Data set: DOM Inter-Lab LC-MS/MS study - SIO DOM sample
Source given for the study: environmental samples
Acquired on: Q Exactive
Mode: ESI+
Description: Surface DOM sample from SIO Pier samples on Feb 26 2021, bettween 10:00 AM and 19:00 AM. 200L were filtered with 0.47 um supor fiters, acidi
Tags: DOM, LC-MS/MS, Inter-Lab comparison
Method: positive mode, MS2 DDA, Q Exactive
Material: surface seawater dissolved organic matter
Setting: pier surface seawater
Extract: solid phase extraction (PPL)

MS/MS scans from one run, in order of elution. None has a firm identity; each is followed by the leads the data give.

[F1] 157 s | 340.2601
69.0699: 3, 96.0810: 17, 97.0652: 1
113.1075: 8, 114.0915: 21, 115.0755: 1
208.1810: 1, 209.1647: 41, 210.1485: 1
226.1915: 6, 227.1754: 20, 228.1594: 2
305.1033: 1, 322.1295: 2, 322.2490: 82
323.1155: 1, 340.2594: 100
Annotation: Precursor loses H2O to 322.2490. Fragment formulas: 322.2490 C18H32N3O2+, 209.1647 C12H21N2O+. Likely O=C1CCCCCNC(=O)CCCCCNC(=O)CCCCCN1 (C18H33N3O3, [M+H]+). Likely class: Lactams.
Structure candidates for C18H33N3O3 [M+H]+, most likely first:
- O=C1CCCCCNC(=O)CCCCCNC(=O)CCCCCN1, p=75%
- not listed, p=25%

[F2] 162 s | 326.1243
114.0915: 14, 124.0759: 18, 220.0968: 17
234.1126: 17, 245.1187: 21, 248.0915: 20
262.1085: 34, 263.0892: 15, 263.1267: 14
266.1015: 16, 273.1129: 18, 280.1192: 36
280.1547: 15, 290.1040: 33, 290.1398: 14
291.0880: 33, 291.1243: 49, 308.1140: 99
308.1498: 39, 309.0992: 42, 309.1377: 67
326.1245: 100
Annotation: Precursor loses H2O to 308.1140, H2O + NH3 to 291.0880, CH2O2 to 280.1192, CH2O2 + H2O to 262.1085. Assigned ions: 308.1140 C15H18NO6+, 280.1192 C14H18NO5+. Ion C15H20NO7+, likely [M+H]+ of C15H19NO7; structure open.

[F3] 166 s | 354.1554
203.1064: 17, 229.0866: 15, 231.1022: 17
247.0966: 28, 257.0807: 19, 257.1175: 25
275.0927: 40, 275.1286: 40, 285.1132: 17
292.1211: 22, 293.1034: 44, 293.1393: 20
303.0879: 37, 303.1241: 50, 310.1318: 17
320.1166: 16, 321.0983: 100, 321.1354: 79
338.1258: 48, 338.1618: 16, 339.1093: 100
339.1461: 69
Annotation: Main product ions: 293.1034 C15H17O6+, 275.1286 C16H19O4+. Best ion formula, uncertain: C17H24NO7+.

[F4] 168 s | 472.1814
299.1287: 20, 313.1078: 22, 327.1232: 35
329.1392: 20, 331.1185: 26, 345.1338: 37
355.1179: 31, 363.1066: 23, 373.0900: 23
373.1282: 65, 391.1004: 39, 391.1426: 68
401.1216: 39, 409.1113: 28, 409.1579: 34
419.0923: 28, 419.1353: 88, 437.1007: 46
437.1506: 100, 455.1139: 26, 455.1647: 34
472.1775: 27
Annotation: Main product ions: 419.1353 C21H23O9+, 401.1216 C21H21O8+, 373.1282 C20H21O7+. Ion formula C21H30NO11+; adduct and structure open.

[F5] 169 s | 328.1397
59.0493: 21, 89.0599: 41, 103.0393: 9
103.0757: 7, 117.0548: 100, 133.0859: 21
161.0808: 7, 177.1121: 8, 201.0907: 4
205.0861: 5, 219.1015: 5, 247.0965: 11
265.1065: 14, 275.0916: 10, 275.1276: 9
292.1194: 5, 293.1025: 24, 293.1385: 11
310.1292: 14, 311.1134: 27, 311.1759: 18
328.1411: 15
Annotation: Precursor loses NH3 to 311.1134, H2O to 310.1292, H2O + NH3 to 293.1025. Assigned ions: 311.1134 C15H19O7+, 293.1025 C15H17O6+, 117.0548 C5H9O3+, 89.0599 C4H9O2+. Ion C15H22NO7+, likely [M+NH4]+ of C15H18O7; structure open.

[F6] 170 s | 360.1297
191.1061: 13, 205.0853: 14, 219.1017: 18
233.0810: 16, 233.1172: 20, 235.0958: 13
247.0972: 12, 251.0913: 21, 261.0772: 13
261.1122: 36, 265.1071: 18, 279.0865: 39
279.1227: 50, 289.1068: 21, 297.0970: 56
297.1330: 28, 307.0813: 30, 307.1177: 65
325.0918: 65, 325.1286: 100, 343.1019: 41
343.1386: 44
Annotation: Precursor loses NH3 to 343.1019, H2O + NH3 to 325.0918. Main product ions: 343.1019 C15H19O9+, 325.0918 C15H17O8+, 307.0813 C15H15O7+, 297.0970 C14H17O7+, 279.0865 C14H15O6+, 251.0913 C13H15O5+. Ion C15H22NO9+, likely [M+NH4]+ of C15H18O9; structure open.

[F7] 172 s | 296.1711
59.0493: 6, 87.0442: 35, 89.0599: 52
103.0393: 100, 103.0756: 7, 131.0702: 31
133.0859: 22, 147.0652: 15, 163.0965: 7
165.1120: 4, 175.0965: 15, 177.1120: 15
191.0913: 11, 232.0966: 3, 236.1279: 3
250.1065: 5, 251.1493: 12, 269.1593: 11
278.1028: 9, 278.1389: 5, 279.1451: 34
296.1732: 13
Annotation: Precursor loses NH3 to 279.1451, HCN to 269.1593, CH3NO to 251.1493. Main product ions: 279.1451 C12H23O7+, 103.0393 C4H7O3+, 89.0599 C4H9O2+, 87.0442 C4H7O2+. [M+NH4]+ of C12H22O7; best candidate, uncertain: 1,4,7,10,13,16-hexaoxacyclooctadecan-2-one, O=C1COCCOCCOCCOCCOCCO1.
Structure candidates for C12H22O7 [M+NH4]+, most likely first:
- 1,4,7,10,13,16-hexaoxacyclooctadecan-2-one, O=C1COCCOCCOCCOCCOCCO1, p=66%
- not listed, p=34%

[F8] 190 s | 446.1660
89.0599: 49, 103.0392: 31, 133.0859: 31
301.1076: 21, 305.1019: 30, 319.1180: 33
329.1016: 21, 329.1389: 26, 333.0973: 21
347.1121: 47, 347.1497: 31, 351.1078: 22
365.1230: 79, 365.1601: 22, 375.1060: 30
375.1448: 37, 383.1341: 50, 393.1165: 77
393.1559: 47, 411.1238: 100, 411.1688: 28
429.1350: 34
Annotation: Assigned ions: 393.1165 C19H21O9+, 365.1230 C18H21O8+. Ion C19H28NO11+, likely [M+NH4]+ of C19H24O11; structure open.

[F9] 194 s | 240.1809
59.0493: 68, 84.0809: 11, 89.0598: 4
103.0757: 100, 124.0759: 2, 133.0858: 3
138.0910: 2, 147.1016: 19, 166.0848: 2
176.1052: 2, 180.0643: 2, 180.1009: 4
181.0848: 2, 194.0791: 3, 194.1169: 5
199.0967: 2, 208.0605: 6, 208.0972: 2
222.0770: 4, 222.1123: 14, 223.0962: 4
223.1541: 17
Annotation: Precursor loses NH3 to 223.1541. Main product ions: 223.1541 C10H23O5+, 147.1016 C7H15O3+, 103.0757 C5H11O2+, 59.0493 C3H7O+. Likely Tetraglyme, COCCOCCOCCOCCOC (C10H22O5, [M+NH4]+). Likely class: Organooxygen compounds.
Structure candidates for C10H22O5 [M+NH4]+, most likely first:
- Tetraglyme, COCCOCCOCCOCCOC, p=90%
- not listed, p=10%

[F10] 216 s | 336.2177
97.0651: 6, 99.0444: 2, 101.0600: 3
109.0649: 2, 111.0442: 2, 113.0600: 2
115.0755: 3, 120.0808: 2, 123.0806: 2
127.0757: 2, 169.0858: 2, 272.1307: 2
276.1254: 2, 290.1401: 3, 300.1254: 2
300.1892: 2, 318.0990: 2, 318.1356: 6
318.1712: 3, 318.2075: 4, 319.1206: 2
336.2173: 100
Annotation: Precursor loses H2O to 318.2075. Fragment formulas: 318.2075 C19H28NO3+, 120.0808 C8H10N+, 115.0755 C6H11O2+, 111.0442 C6H7O2+, 101.0600 C5H9O2+, 97.0651 C6H9O+. Best ion formula, uncertain: C19H30NO4+.
Structure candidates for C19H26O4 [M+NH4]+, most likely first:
- CC12CCC3C(C(O)CC4=CC(=O)CCC43C)C1CCC(=O)O2, p=4%
- CC12CC(O)C3C(CCC4=CC(=O)CCC43C)C1CCC(=O)O2, p=4%
- CC12CCC3C(CCC4=CC(=O)CCC43C)C1CC(O)C(=O)O2, p=4%
- not listed, p=88%

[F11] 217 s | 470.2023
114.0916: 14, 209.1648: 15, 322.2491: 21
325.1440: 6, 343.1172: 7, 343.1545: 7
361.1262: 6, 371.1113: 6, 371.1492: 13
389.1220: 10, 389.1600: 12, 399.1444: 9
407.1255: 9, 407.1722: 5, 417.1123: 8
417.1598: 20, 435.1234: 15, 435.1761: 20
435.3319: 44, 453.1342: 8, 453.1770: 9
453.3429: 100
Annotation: Fragments: 389.1600 C21H25O7+, 389.1220 C20H21O8+, 371.1492 C21H23O6+. Ion C22H32NO10+, likely [M+NH4]+ of C22H28O10; structure open. Some main peaks are unassigned, so the spectrum may be mixed.

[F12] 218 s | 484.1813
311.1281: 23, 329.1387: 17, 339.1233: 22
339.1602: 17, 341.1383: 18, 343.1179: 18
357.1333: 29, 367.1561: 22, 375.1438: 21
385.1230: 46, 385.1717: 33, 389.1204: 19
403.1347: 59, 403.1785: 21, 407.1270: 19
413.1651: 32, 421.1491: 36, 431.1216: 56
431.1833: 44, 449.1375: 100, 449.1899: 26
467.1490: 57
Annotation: Fragments: 421.1491 C21H25O9+, 357.1333 C20H21O6+. Ion formula C22H30NO11+; adduct and structure open.

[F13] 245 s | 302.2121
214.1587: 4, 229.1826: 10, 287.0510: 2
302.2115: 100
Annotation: Best ion formula, uncertain: C19H28NO2+.

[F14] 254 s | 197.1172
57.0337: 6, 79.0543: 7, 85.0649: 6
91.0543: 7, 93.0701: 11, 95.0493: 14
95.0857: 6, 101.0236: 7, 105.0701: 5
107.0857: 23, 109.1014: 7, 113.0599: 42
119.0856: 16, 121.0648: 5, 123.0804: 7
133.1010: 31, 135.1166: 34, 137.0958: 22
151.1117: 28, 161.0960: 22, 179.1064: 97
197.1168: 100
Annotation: Precursor loses H2O to 179.1064, 2 H2O to 161.0960, CH2O2 to 151.1117, CH2O2 + H2O to 133.1010. Likely Loliolide, CC1(C)CC(O)CC2(C)OC(=O)C=C12 (C11H16O3, [M+H]+). Likely class: Benzofurans.
Structure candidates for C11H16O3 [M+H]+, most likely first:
- Loliolide, CC1(C)CC(O)CC2(C)OC(=O)C=C12, p=82%
- not listed, p=18%

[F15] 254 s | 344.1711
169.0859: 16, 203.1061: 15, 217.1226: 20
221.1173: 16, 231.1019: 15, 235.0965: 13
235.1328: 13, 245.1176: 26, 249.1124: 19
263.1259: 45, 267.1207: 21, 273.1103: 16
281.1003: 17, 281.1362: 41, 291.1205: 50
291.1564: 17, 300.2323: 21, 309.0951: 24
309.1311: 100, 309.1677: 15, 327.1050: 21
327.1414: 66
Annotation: Unassigned.

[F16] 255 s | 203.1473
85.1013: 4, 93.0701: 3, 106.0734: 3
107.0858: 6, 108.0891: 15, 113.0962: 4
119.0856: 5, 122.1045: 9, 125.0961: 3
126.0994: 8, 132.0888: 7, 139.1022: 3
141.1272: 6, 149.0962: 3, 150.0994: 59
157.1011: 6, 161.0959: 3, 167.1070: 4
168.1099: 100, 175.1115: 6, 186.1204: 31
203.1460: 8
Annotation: Precursor loses NH3 to 186.1204, H2O + NH3 to 168.1099. Ion formula C10H20NO3+; adduct and structure open. What was isolated is the M+1 isotope of that ion.

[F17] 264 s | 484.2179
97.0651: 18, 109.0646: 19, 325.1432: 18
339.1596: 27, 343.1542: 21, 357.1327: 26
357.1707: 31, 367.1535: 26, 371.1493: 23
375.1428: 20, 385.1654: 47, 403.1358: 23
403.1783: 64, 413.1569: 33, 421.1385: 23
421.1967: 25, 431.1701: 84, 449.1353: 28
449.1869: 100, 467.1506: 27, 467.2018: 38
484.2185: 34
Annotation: Fragment formulas: 431.1701 C23H27O8+, 385.1654 C22H25O6+. Ion formula C23H34NO10+; adduct and structure open.

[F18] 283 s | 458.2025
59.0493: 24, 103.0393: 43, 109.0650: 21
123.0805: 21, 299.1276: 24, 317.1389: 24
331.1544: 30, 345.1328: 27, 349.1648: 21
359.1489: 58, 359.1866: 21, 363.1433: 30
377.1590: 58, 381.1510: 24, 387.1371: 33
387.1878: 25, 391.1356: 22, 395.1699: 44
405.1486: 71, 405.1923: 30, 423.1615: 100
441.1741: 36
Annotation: Precursor loses NH3 to 441.1741. Main product ions: 395.1699 C20H27O8+, 377.1590 C20H25O7+, 359.1489 C20H23O6+. Ion formula C21H32NO10+; adduct and structure open.

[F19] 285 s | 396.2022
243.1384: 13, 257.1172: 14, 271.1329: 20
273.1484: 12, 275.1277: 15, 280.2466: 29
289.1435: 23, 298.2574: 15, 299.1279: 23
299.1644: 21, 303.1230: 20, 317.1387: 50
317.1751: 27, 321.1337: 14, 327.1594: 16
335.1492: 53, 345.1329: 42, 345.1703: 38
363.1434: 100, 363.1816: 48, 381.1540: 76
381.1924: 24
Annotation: Peaks explained: 335.1492 C18H23O6+, 317.1751 C19H25O4+, 317.1387 C18H21O5+, 299.1644 C19H23O3+, 299.1279 C18H19O4+, 289.1435 C17H21O4+. Ion C20H30NO7+, likely [M+NH4]+ of C20H26O7; structure open.

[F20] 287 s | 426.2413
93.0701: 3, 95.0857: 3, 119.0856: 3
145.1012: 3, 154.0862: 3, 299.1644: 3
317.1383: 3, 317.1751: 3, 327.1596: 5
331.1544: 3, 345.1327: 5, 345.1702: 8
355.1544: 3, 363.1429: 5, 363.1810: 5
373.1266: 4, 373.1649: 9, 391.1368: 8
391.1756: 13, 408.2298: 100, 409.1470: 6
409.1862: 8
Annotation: Precursor loses H2O to 408.2298. Candidate ion formulas, none certain: C22H37NO5P+, score 0.65. If right, neutral C22H36NO5P, [M+H]+.

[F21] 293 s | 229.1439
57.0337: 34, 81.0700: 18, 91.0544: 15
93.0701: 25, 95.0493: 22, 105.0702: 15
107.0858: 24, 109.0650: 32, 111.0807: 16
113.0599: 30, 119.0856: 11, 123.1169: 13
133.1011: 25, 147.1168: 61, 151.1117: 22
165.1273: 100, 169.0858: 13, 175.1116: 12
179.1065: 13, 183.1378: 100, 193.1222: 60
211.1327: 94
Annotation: Precursor loses H2O to 211.1327, 2 H2O to 193.1222, CH2O2 to 183.1378, CH2O2 + H2O to 165.1273. Main product ions: 211.1327 C12H19O3+, 183.1378 C11H19O2+, 165.1273 C11H17O+. A weak lead: FA 12:2;O2, C12H20O4, [M+H]+.

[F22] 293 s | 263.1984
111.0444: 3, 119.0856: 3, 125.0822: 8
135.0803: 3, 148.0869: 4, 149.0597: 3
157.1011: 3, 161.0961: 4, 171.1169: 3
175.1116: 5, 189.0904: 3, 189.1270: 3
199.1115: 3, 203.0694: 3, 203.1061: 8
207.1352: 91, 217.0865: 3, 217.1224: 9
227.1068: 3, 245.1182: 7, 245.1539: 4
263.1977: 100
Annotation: Precursor loses C4H8 to 207.1352. Fragments with one fitting formula: 125.0822 C5H9N4+.
